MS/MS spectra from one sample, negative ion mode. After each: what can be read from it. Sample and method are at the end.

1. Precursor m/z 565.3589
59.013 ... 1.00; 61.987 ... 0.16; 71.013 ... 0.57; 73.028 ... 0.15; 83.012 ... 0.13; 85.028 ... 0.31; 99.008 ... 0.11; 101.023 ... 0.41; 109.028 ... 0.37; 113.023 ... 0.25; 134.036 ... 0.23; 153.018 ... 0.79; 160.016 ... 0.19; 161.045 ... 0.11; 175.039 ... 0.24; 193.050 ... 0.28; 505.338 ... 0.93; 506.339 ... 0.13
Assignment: Mass differences fit C2H4O2 to 505.338. CE 27.5.

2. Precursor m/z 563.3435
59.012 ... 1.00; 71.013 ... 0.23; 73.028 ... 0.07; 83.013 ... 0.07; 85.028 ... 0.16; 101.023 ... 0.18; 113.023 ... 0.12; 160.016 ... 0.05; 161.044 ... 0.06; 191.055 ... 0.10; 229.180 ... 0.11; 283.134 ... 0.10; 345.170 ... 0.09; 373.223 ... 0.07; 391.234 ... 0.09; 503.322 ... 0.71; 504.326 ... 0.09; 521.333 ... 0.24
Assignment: Mass differences fit C2H2O to 521.333, C2H4O2 to 503.322. CE 27.5.

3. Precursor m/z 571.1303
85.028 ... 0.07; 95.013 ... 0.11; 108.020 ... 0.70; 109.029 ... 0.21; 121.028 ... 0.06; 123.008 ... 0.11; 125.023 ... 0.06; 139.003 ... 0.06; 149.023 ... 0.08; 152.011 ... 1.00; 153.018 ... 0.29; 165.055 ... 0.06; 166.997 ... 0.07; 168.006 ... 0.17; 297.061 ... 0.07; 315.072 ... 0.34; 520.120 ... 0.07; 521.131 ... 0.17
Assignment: Ranked ion formulas (unconfirmed): C19H24N8O11P- (score 0.28, explains 100%). Low-mass fragments fit 108.020 C4H2N3O-. CE 27.5.

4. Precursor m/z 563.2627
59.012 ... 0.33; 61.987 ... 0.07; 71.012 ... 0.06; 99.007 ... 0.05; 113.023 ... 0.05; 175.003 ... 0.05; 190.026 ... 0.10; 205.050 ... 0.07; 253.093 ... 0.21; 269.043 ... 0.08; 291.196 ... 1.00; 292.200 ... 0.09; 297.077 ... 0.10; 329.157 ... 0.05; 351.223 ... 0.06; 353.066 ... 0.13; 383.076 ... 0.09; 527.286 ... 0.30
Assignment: Likely formula C27H44O10 ([M+Cl]-, ion C27H44ClO10-). Estimated probability 0.88. CE 27.5.
Annotated peaks: m/z 253.093 C9H17O8-; m/z 269.043 C9H14ClO7-; m/z 291.196 C18H27O3-; m/z 297.077 C17H13O5-; m/z 353.066 C13H18ClO9-; m/z 383.076 C14H20ClO10- (C13H24 lost); m/z 527.286 C27H43O10- (HCl lost)
Chance of each structure for C27H44O10 [M+Cl]-: CCC=CCC1C(=O)C=CC1CCCCCCCC(=O)OCC(O)COC1OC(CO)C(O)C(O)C1O: 25%; other: 75%

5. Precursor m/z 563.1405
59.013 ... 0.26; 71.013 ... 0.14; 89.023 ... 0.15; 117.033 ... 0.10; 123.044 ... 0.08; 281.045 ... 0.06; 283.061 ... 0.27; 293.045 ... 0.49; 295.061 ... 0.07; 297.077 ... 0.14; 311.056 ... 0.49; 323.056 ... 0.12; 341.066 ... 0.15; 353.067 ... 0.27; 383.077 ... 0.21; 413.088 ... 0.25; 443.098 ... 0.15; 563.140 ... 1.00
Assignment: Tentatively O=c1cc(-c2ccc(O)cc2)oc2c(C3OC(CO)C(O)C(O)C3OC3OCC(O)C(O)C3O)c(O)cc(O)c12 or a related isomer (C26H28O14, [M-H]-). Likely class: Flavonoids. Estimated probability 0.52. CE 27.5.
Annotated peaks: m/z 281.045 C16H9O5-; m/z 283.061 C16H11O5-; m/z 293.045 C17H9O5-; m/z 295.061 C17H11O5-; m/z 297.077 C17H13O5-; m/z 311.056 C17H11O6-; m/z 323.056 C18H11O6-; m/z 353.067 C19H13O7-; m/z 383.077 C20H15O8- (C6H12O6 lost); m/z 413.088 C21H17O9- (C5H10O5 lost); m/z 443.098 C22H19O10- (C4H8O4 lost); m/z 563.140 C26H27O14- precursor
Chance of each structure for C26H28O14 [M-H]-: O=c1cc(-c2ccc(O)cc2)oc2c(C3OC(CO)C(O)C(O)C3OC3OCC(O)C(O)C3O)c(O)cc(O)c12: 9%; Isovitexin 2''-O-arabinoside, O=c1cc(-c2ccc(O)cc2)oc2cc(O)c(C3OC(CO)C(O)C(O)C3OC3OCC(O)C(O)C3O)c(O)c12: 6%; other: 85%

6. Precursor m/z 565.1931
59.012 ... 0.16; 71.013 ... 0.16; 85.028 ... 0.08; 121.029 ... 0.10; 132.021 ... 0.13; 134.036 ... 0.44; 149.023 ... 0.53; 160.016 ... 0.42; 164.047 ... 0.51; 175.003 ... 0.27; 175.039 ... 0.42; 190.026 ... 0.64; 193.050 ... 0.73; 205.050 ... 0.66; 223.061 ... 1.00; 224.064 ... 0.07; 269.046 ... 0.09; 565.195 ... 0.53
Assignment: Best ion formula, uncertain: C27H33O13-. The call may need more than this one scan. Estimated probability 0.71. CE 27.5.
Annotated peaks: m/z 190.026 C10H6O4-•; m/z 193.050 C10H9O4-; m/z 205.050 C11H9O4-; m/z 223.061 C11H11O5-; m/z 269.046 C15H9O5-; m/z 565.195 C27H33O13- precursor

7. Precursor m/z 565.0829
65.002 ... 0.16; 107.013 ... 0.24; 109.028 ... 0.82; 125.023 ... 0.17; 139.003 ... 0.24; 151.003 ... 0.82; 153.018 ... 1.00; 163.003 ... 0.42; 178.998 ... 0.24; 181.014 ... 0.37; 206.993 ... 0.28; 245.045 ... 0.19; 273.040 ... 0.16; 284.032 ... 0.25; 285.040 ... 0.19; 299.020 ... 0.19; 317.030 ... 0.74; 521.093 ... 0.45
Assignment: Likely formula C24H22O16 ([M-H]-, ion C24H21O16-). CE 27.5.

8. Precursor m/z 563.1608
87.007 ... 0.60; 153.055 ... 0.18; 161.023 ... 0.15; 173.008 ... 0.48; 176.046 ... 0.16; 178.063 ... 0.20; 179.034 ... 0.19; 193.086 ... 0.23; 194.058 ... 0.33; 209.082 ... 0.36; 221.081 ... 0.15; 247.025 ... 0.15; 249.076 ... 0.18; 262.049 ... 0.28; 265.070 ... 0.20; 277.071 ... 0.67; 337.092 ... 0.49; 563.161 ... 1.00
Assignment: No confident match or formula. CE 27.5.

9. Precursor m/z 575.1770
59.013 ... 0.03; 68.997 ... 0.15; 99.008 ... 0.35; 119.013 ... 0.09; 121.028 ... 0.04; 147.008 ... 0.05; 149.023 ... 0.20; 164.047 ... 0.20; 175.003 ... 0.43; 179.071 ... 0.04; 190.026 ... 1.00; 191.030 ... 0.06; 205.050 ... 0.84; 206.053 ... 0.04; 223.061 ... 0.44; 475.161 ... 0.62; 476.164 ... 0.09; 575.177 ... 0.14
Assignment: Likely formula C28H32O13 ([M-H]-, ion C28H31O13-). Likely class: Cinnamic acids and derivatives. Estimated probability 0.85. CE 27.5.
Annotated peaks: m/z 164.047 C9H8O3-•; m/z 190.026 C10H6O4-•; m/z 205.050 C11H9O4-; m/z 223.061 C11H11O5-; m/z 475.161 C24H27O10- (C4H4O3 lost); m/z 575.177 C28H31O13- precursor

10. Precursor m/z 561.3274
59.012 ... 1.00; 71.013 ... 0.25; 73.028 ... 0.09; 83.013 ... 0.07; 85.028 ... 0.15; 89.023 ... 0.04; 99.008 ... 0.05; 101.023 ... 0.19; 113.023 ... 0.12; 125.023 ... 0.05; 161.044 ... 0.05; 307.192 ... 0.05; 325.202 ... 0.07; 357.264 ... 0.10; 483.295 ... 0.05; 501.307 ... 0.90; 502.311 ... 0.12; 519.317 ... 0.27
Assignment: Mass differences fit C2H2O to 519.317, C2H4O2 to 501.307. CE 27.5.

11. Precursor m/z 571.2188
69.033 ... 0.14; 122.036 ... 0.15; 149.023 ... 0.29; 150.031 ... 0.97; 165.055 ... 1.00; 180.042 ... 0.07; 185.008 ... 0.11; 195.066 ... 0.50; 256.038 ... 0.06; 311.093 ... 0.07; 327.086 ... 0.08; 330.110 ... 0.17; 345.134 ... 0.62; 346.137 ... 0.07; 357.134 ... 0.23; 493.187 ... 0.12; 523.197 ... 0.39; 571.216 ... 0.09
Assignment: Ranked ion formulas (unconfirmed): C23H35N6O9S- (score 0.16, explains 97%). Low-mass fragments fit 150.031 C6H4N3O2-, 122.036 C5H4N3O-. CE 27.5.

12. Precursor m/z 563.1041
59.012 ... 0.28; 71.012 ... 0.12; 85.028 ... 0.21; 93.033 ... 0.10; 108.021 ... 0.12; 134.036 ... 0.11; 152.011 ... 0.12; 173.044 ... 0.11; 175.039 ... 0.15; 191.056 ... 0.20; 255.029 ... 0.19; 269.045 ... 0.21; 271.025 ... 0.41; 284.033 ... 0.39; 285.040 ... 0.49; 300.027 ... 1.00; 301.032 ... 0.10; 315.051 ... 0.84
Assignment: Likely formula C25H24O15 ([M-H]-, ion C25H23O15-). Estimated probability 0.81. CE 27.5.
Annotated peaks: m/z 134.036 C8H6O2-•; m/z 152.011 C7H4O4-•; m/z 191.056 C7H11O6-; m/z 269.045 C15H9O5-; m/z 284.033 C15H8O6-•; m/z 285.040 C15H9O6-; m/z 300.027 C15H8O7-•; m/z 315.051 C16H11O7-
Chance of each structure for C25H24O15 [M-H]-: COc1c(-c2ccc(O)c(O)c2)oc2cc(OC3OC(COC(=O)CC(=O)O)C(O)C(O)C3O)cc(O)c2c1=O: 14%; other: 86%

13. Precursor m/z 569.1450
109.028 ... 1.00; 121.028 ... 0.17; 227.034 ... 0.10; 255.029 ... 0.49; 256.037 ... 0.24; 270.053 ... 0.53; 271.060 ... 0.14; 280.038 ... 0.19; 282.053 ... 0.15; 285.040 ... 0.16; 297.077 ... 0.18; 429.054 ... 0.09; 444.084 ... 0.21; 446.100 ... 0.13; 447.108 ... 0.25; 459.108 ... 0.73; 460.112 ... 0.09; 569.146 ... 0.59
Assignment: Likely formula C32H26O10 ([M-H]-, ion C32H25O10-). Estimated probability 0.99. CE 27.5.
Annotated peaks: m/z 270.053 C15H10O5-•; m/z 285.040 C15H9O6-; m/z 297.077 C17H13O5-; m/z 444.084 C25H16O8-•; m/z 446.100 C25H18O8-•; m/z 447.108 C25H19O8- (C7H6O2 lost); m/z 459.108 C26H19O8- (C6H6O2 lost); m/z 569.146 C32H25O10- precursor

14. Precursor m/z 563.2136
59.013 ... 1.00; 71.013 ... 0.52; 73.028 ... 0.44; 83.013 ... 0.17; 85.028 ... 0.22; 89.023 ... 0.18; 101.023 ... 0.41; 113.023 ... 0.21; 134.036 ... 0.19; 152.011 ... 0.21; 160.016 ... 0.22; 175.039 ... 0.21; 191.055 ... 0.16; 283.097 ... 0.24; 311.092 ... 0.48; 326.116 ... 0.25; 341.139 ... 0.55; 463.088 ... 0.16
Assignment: Unassigned. CE 27.5.

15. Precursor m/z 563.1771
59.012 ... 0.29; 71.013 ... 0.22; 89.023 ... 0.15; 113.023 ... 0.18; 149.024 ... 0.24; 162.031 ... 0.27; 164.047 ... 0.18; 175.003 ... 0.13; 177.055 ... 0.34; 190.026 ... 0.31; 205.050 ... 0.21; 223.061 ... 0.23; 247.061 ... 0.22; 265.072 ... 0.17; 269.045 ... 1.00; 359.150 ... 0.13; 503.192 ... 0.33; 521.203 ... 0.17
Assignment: Likely formula C27H32O13 ([M-H]-, ion C27H31O13-). Estimated probability 0.77. CE 27.5.
Annotated peaks: m/z 164.047 C9H8O3-•; m/z 190.026 C10H6O4-•; m/z 205.050 C11H9O4-; m/z 223.061 C11H11O5-; m/z 247.061 C13H11O5-; m/z 265.072 C13H13O6-; m/z 269.045 C15H9O5-; m/z 359.150 C20H23O6-

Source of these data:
Species named by the depositors: Wisteria sinensis
Instrument: Q Exactive
Dataset: Reference metabolome of Wisteria sinensis, several tissues, redundant spectra removed
